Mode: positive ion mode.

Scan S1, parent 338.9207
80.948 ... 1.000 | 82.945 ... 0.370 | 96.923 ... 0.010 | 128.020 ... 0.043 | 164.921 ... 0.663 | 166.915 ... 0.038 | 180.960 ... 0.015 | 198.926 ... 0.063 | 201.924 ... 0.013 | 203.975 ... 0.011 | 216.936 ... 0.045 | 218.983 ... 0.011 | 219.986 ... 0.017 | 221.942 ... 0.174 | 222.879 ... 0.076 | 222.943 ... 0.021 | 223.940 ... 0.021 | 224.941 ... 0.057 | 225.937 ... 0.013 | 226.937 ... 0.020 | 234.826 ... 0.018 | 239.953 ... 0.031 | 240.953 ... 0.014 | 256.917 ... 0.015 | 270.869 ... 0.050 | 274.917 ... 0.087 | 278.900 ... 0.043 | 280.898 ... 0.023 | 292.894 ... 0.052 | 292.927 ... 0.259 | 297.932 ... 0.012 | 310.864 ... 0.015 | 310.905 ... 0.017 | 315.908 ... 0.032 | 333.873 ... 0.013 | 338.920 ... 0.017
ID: Likely inorganic or metal-containing ion. Eluted at 34 s.

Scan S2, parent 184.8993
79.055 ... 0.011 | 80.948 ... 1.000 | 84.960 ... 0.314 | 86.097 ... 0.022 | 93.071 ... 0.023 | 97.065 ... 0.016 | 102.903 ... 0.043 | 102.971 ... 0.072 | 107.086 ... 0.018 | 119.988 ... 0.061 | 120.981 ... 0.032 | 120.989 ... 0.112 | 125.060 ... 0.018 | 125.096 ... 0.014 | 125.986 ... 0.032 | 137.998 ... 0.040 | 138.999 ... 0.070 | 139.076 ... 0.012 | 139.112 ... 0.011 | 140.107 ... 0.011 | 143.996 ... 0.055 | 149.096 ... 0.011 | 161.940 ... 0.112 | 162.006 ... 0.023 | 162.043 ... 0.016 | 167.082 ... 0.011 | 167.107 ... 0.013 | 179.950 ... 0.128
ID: Likely inorganic or metal-containing ion. Eluted at 37 s.

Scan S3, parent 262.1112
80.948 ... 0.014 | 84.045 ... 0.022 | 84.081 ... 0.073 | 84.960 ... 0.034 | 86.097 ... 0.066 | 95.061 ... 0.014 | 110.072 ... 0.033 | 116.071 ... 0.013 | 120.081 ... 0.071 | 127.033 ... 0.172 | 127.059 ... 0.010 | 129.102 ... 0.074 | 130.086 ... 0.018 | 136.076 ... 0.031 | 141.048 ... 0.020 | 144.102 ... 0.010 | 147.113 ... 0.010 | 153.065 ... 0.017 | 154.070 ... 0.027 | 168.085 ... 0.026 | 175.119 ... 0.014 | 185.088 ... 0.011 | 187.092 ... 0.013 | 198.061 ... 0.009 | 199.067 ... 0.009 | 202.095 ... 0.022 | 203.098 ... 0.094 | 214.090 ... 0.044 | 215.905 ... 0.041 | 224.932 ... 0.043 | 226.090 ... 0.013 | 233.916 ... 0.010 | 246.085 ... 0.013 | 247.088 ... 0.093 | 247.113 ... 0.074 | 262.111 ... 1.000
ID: Tentative composition C10H17N2O6+. What was isolated is the M+1 isotope of that ion. Eluted at 39 s.

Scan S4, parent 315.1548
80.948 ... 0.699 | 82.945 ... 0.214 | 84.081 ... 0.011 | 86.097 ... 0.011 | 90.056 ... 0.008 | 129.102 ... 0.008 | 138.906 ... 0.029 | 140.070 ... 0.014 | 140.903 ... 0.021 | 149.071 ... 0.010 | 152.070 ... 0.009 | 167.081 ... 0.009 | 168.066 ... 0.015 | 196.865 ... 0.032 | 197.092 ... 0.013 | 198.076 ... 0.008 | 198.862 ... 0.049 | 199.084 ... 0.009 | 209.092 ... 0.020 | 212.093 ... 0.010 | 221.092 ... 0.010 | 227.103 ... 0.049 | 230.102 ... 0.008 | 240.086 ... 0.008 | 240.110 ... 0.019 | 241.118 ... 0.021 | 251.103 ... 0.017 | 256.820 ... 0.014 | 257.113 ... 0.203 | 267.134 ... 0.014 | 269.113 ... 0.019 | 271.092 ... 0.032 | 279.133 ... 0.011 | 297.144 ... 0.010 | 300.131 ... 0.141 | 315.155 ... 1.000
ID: The ion is C14H23N2O6+. A better scan would help confirm this. Eluted at 50 s.

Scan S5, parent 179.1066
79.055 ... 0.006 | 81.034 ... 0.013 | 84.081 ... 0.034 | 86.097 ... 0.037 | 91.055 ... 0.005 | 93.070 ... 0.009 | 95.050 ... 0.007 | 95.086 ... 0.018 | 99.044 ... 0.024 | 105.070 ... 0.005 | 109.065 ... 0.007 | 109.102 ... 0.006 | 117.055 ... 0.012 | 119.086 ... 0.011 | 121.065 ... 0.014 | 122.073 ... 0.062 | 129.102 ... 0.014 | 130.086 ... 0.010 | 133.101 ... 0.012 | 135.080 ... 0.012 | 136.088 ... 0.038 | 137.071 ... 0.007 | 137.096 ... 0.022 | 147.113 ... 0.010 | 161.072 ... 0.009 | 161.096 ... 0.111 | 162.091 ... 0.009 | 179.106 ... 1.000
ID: Mass differences fit H2O to 161.096, C2H2O to 137.096. By mass alone: 161.096 C11H13O+, 137.096 C9H13O+, 137.071 C7H9N2O+, 121.065 C8H9O+, 119.086 C9H11+, 109.102 C8H13+, 109.065 C7H9O+, 99.044 C5H7O2+, 95.086 C7H11+, 95.050 C6H7O+, 93.070 C7H9+, 86.097 C5H12N+, 84.081 C5H10N+, 81.034 C5H5O+, 79.055 C6H7+. Commonly read as 86.097 (leucine or isoleucine immonium), 84.081 (lysine or pipecolate immonium), though other structures fit. Eluted at 52 s.

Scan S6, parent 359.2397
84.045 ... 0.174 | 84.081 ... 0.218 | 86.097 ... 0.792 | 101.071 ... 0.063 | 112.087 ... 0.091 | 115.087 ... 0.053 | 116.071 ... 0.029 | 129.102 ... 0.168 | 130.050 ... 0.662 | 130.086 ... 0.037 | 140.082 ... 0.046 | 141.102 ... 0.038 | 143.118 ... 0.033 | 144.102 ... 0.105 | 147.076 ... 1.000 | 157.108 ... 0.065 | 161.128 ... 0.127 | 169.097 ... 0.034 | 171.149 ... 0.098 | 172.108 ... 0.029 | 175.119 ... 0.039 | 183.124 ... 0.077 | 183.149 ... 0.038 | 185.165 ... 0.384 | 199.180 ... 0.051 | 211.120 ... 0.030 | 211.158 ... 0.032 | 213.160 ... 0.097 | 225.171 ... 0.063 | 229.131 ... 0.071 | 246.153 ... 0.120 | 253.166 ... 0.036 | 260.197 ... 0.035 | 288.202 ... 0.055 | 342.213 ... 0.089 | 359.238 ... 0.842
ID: By mass alone: 171.149 C9H19N2O+, 161.128 C7H17N2O2+, 157.108 C6H13N4O+, 144.102 C7H14NO2+, 130.050 C5H8NO3+, 129.102 C6H13N2O+, 115.087 C5H11N2O+, 112.087 C5H10N3+, 101.071 C4H9N2O+, 86.097 C5H12N+, 84.081 C5H10N+, 84.045 C4H6NO+. Commonly read as 86.097 (leucine or isoleucine immonium), 84.081 (lysine or pipecolate immonium), 84.045 (glutamate or glutamine fragment), though other structures fit. Eluted at 68 s.

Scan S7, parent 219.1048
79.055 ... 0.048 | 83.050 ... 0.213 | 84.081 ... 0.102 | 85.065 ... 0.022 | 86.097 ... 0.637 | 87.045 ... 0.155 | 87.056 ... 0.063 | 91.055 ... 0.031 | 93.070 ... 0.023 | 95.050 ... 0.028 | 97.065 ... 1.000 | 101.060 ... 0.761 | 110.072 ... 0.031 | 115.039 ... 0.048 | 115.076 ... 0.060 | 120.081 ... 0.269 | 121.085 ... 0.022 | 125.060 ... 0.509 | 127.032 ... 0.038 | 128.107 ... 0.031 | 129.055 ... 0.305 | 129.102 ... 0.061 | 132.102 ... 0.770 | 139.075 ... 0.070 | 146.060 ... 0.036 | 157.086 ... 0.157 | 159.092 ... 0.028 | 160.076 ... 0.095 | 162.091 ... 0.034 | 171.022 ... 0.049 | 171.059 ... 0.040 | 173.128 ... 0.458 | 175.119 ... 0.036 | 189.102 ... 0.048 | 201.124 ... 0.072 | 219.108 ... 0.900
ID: By mass alone: 173.128 C8H17N2O2+, 157.086 C8H13O3+, 129.055 C6H9O3+, 115.076 C6H11O2+, 101.060 C5H9O2+, 97.065 C6H9O+, 87.045 C4H7O2+, 83.050 C5H7O+. Eluted at 92 s.

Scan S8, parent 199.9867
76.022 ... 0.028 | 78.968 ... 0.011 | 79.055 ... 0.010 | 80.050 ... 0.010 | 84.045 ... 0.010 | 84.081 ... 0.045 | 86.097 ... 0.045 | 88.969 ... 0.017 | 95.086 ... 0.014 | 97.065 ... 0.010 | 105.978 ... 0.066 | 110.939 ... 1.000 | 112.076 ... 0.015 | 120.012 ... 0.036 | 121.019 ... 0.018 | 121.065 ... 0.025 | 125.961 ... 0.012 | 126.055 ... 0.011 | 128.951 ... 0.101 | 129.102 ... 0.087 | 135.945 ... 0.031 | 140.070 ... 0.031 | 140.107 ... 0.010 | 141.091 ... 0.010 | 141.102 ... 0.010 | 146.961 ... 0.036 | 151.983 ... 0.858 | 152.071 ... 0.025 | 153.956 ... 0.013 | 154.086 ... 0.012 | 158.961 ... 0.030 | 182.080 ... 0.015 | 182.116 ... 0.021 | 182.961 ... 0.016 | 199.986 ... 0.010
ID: Mass differences fit CH4S to 151.983. Eluted at 98 s.

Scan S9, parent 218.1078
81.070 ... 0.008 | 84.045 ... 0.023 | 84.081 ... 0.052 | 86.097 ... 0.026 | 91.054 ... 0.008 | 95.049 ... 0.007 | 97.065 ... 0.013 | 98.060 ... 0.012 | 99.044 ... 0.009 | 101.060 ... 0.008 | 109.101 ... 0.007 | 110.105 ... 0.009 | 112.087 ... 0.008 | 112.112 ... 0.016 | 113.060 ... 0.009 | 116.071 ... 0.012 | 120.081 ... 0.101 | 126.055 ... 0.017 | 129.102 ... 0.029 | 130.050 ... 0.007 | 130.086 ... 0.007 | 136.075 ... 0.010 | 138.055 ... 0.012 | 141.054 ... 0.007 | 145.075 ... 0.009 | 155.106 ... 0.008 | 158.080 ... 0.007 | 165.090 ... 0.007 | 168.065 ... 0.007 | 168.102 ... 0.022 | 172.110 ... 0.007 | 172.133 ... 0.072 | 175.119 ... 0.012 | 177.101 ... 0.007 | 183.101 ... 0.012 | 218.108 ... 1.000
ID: By mass alone: 172.133 C9H18NO2+, 129.102 C6H13N2O+, 112.112 C7H14N+, 112.087 C5H10N3+, 98.060 C5H8NO+, 97.065 C6H9O+, 84.081 C5H10N+, 84.045 C4H6NO+. Commonly read as 84.081 (lysine or pipecolate immonium), 84.045 (glutamate or glutamine fragment), though other structures fit. Eluted at 105 s.

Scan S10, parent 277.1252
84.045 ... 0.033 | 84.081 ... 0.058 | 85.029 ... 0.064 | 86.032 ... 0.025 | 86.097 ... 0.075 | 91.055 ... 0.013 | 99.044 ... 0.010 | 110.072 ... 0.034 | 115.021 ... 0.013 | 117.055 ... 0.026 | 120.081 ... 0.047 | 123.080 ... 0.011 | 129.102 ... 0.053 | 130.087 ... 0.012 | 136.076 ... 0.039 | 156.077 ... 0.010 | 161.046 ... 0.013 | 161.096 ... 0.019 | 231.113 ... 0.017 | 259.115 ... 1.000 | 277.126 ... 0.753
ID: Mass differences fit H2O to 259.115. By mass alone: 85.029 C4H5O2+. Tentative formulas, best first: C16H21O2S+, score 0.33. Eluted at 108 s.

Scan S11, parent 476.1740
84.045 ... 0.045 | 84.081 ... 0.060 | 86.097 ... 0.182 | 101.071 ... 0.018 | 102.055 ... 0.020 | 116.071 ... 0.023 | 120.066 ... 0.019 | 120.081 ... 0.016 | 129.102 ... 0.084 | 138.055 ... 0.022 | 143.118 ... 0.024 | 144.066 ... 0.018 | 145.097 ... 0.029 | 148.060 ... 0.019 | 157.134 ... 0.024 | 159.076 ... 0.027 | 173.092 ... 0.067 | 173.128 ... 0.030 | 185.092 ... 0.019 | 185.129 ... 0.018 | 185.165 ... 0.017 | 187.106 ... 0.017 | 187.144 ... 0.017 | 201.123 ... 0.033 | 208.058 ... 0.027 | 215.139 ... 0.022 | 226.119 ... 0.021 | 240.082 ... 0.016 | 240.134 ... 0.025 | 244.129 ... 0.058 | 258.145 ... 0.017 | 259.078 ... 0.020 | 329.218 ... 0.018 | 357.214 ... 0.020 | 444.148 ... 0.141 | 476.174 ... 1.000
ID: Tentative composition C18H31NNaO12+. Eluted at 135 s.
Assigned peaks: 84.045 C4H6NO+ | 84.081 C5H10N+ | 86.097 C5H12N+ | 102.055 C4H8NO2+ | 116.071 C5H10NO2+ | 120.066 C4H10NO3+ | 120.081 C8H10N+ | 138.055 C7H8NO2+ | 144.066 C6H10NO3+ | 148.060 C5H10NO4+ | 208.058 C8H11NNaO4+ | 259.078 C9H16NaO7+ | 444.148 C17H27NNaO11+ | 476.174 C18H31NNaO12+ precursor

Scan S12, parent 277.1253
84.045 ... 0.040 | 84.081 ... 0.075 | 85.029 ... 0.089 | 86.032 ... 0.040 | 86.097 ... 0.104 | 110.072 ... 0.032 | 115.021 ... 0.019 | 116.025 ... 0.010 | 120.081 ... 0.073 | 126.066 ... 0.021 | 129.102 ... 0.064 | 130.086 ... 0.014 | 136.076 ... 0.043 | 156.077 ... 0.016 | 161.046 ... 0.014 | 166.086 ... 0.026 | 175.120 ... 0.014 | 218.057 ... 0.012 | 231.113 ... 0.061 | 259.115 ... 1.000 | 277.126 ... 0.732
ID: Mass differences fit H2O to 259.115. By mass alone: 129.102 C6H13N2O+, 120.081 C8H10N+, 85.029 C4H5O2+. Tentative formulas, best first: C8H17N6O5+, score 0.16. Eluted at 138 s.

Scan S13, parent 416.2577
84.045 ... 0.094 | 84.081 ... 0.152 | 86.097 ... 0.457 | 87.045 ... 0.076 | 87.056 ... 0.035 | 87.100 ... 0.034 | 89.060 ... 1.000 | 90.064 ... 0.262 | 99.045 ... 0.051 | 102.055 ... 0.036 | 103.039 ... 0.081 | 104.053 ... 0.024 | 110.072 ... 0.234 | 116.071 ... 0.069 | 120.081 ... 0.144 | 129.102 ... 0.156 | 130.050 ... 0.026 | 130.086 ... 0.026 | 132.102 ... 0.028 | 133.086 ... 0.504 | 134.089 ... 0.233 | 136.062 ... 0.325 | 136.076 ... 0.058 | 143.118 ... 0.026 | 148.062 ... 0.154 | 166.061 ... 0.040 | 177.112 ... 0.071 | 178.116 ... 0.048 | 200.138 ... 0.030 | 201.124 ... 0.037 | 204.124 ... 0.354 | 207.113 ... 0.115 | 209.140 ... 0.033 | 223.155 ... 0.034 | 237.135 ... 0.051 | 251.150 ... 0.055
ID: By mass alone: 148.062 C6H6N5+, 136.076 C8H10NO+, 136.062 C5H6N5+, 129.102 C6H13N2O+, 120.081 C8H10N+, 116.071 C5H10NO2+, 110.072 C5H8N3+, 103.039 C4H7O3+, 99.045 C5H7O2+, 89.060 C4H9O2+. Commonly read as 136.062 (protonated adenine), 110.072 (histidine immonium), 89.060 (polyethylene glycol unit), though other structures fit. Eluted at 227 s.

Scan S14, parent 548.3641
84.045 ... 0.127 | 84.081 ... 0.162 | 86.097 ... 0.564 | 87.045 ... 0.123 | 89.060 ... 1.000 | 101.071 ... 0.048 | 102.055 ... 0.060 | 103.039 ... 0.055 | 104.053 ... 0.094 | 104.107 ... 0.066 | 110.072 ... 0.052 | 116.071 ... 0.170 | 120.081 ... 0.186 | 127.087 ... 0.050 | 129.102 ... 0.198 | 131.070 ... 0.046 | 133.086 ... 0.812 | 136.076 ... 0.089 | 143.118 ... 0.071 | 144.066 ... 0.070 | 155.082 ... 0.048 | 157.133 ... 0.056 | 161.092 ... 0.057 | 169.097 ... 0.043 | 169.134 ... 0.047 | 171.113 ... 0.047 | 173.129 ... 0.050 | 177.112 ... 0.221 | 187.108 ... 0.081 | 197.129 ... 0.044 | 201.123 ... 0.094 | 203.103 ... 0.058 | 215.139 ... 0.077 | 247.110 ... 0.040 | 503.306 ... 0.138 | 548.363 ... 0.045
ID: The ion is C24H54NO12+. Class: Organooxygen compounds. A better scan would help confirm this. Eluted at 254 s.
Assigned peaks: 87.045 C4H7O2+ | 89.060 C4H9O2+ | 103.039 C4H7O3+ | 131.070 C6H11O3+ | 177.112 C8H17O4+ | 503.306 C22H47O12+ | 548.363 C24H54NO12+ precursor

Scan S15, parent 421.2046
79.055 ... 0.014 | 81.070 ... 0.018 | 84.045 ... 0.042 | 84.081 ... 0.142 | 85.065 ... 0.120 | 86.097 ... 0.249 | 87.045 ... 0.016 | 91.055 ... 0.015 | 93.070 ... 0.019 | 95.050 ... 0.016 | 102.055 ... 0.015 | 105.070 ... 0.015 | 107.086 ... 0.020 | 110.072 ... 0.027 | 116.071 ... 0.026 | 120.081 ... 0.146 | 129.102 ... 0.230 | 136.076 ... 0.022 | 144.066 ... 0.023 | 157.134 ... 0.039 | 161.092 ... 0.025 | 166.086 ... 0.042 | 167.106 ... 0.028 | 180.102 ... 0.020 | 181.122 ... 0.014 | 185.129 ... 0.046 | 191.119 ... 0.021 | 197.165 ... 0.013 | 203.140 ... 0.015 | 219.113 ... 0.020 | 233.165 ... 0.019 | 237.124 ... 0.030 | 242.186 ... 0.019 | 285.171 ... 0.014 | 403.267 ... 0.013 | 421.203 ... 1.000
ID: By mass alone: 161.092 C6H13N2O3+, 157.134 C8H17N2O+, 144.066 C6H10NO3+, 136.076 C8H10NO+, 129.102 C6H13N2O+, 120.081 C8H10N+, 116.071 C5H10NO2+, 110.072 C5H8N3+, 107.086 C8H11+, 105.070 C8H9+, 102.055 C4H8NO2+, 95.050 C6H7O+, 93.070 C7H9+, 91.055 C7H7+, 86.097 C5H12N+, 85.065 C5H9O+. Commonly read as 120.081 (phenylalanine immonium), 86.097 (leucine or isoleucine immonium), though other structures fit. Eluted at 261 s.

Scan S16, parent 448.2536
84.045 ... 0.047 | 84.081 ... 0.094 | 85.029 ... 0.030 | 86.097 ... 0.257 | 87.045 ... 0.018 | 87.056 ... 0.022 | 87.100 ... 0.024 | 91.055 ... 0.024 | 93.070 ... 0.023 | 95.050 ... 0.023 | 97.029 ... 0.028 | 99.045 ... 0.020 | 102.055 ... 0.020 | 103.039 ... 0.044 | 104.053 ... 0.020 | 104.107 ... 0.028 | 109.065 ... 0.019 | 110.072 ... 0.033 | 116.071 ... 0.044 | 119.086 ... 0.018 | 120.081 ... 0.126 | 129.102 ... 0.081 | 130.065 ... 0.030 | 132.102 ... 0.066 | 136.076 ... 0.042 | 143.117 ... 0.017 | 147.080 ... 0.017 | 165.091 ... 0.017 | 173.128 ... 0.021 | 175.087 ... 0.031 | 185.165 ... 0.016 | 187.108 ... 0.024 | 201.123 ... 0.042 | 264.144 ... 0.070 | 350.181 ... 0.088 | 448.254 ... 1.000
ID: By mass alone: 173.128 C8H17N2O2+, 136.076 C8H10NO+, 132.102 C6H14NO2+, 130.065 C9H8N+, 129.102 C6H13N2O+, 120.081 C8H10N+, 119.086 C9H11+, 116.071 C5H10NO2+, 110.072 C5H8N3+, 109.065 C7H9O+, 104.107 C5H14NO+, 103.039 C4H7O3+, 102.055 C4H8NO2+, 99.045 C5H7O2+, 97.029 C5H5O2+, 95.050 C6H7O+, 93.070 C7H9+, 91.055 C7H7+, 86.097 C5H12N+, 85.029 C4H5O2+, 84.081 C5H10N+. Commonly read as 136.076 (tyrosine immonium), 120.081 (phenylalanine immonium), 86.097 (leucine or isoleucine immonium), though other structures fit. Eluted at 271 s.

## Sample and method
Source given for the study: environmental samples
Mass spectrometer: Q Exactive
Run details: material: seawater dissolved organic matter; method: IODA acquisition, positive mode
Dataset: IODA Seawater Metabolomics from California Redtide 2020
